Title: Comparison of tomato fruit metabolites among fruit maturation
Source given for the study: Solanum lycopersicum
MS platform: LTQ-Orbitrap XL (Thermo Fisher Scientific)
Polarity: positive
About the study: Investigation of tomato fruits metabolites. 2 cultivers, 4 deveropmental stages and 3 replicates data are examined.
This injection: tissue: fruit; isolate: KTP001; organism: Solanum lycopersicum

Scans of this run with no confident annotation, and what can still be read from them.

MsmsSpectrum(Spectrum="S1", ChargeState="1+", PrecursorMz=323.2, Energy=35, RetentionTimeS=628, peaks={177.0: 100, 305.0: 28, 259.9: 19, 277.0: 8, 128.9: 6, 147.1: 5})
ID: Tentative composition C16H23N2O5+. This spectrum alone may not be enough to confirm it.

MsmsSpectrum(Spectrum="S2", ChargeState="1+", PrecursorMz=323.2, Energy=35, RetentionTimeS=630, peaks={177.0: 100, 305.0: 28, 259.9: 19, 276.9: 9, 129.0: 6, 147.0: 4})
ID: Tentative composition C16H23N2O5+. This spectrum alone may not be enough to confirm it.

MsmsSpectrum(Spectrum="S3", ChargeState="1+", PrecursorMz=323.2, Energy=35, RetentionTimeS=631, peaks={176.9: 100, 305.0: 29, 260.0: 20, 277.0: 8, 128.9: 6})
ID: Tentative composition C16H23N2O5+. This spectrum alone may not be enough to confirm it.

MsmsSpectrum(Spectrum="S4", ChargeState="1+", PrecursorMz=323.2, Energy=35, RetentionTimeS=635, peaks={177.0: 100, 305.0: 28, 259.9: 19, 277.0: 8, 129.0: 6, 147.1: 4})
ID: Tentative composition C16H23N2O5+. This spectrum alone may not be enough to confirm it.

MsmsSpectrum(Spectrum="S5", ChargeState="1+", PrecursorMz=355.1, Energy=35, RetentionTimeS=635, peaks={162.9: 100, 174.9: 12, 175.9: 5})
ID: Tentative composition C16H19O9+. This spectrum alone may not be enough to confirm it.

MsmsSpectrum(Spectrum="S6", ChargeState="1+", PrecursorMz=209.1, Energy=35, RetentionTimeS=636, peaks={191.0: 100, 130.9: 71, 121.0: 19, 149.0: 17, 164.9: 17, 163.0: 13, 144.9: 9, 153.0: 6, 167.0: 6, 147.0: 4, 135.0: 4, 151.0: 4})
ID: Tentative composition C12H17O3+. This spectrum alone may not be enough to confirm it.

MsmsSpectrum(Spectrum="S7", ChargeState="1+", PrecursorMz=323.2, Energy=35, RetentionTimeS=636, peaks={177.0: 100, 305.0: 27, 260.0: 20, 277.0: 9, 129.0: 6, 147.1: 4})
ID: Tentative composition C16H23N2O5+. This spectrum alone may not be enough to confirm it.

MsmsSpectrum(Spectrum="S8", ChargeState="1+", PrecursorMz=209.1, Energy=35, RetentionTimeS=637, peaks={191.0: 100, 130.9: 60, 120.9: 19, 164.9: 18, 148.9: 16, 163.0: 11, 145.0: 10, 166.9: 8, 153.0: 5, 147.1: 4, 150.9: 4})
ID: Tentative composition C12H17O3+. This spectrum alone may not be enough to confirm it.

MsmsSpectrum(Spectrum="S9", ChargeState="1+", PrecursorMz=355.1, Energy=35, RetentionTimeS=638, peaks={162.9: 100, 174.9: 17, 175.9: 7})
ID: Tentative composition C16H19O9+. This spectrum alone may not be enough to confirm it.

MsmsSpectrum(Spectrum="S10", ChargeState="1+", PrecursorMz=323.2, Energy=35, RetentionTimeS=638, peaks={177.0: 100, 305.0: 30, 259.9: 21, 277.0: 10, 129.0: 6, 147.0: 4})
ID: Tentative composition C16H23N2O5+. This spectrum alone may not be enough to confirm it.

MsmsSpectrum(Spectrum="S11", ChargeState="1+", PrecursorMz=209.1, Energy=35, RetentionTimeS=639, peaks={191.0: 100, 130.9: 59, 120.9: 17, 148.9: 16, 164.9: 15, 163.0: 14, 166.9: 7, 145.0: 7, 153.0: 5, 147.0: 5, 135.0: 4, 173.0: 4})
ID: Tentative composition C12H17O3+. This spectrum alone may not be enough to confirm it.

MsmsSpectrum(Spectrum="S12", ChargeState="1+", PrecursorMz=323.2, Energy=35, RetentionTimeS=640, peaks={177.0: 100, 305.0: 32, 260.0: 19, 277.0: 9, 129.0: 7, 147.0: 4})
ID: Tentative composition C16H23N2O5+. This spectrum alone may not be enough to confirm it.

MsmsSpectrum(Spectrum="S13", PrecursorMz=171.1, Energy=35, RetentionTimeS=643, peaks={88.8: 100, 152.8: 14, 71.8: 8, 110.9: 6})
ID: Tentative composition C9H19N2O+. This spectrum alone may not be enough to confirm it.

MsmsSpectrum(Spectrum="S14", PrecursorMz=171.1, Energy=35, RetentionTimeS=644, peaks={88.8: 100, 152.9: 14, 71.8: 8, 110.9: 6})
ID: Tentative composition C9H19N2O+. This spectrum alone may not be enough to confirm it.

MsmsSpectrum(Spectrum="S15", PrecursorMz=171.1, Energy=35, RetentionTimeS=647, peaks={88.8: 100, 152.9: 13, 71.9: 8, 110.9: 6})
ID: Tentative composition C9H19N2O+. This spectrum alone may not be enough to confirm it.

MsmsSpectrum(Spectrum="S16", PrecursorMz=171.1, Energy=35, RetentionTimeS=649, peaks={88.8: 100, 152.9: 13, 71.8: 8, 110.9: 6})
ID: Tentative composition C9H19N2O+. This spectrum alone may not be enough to confirm it.

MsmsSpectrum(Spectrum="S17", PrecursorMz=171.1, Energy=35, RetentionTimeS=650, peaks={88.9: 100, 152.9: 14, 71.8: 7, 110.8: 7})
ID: Tentative composition C9H19N2O+. This spectrum alone may not be enough to confirm it.

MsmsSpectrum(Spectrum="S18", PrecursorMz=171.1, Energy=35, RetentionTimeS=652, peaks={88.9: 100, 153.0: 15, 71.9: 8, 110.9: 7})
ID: Tentative composition C9H19N2O+. This spectrum alone may not be enough to confirm it.

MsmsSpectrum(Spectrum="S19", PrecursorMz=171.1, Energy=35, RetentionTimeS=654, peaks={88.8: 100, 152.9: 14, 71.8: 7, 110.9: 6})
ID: Tentative composition C9H19N2O+. This spectrum alone may not be enough to confirm it.

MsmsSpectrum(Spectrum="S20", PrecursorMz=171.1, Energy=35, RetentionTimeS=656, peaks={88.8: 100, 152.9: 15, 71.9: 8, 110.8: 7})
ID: Tentative composition C9H19N2O+. This spectrum alone may not be enough to confirm it.

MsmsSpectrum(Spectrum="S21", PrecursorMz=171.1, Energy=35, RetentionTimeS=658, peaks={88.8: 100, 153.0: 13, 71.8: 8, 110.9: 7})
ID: Tentative composition C9H19N2O+. This spectrum alone may not be enough to confirm it.

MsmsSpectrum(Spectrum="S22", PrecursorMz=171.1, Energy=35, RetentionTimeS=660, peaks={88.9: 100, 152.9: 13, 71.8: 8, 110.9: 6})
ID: Tentative composition C9H19N2O+. This spectrum alone may not be enough to confirm it.

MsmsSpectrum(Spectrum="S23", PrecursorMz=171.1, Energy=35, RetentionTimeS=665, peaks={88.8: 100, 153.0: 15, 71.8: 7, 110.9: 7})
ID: Tentative composition C9H19N2O+. This spectrum alone may not be enough to confirm it.

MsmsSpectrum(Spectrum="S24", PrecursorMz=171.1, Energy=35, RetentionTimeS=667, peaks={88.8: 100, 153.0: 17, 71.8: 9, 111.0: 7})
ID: Tentative composition C9H19N2O+. This spectrum alone may not be enough to confirm it.

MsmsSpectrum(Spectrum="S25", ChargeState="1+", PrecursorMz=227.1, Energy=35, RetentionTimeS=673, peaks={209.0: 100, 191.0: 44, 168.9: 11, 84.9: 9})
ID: Tentative composition C12H19O4+. This spectrum alone may not be enough to confirm it.

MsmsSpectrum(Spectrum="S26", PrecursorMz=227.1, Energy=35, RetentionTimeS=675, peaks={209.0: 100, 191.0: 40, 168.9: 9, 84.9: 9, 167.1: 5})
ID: Tentative composition C12H19O4+. This spectrum alone may not be enough to confirm it.

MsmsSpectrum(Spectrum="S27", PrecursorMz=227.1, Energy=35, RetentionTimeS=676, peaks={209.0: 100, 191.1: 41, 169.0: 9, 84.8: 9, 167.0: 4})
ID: Tentative composition C12H19O4+. This spectrum alone may not be enough to confirm it.

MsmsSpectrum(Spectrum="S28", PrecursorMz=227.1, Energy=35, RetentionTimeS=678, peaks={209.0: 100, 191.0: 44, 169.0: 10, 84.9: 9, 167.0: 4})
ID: Tentative composition C12H19O4+. This spectrum alone may not be enough to confirm it.

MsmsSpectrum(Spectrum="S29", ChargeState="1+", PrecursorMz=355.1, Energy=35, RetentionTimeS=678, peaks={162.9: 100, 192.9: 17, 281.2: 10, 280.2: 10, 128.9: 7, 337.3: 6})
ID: Tentative composition C16H19O9+. This spectrum alone may not be enough to confirm it.
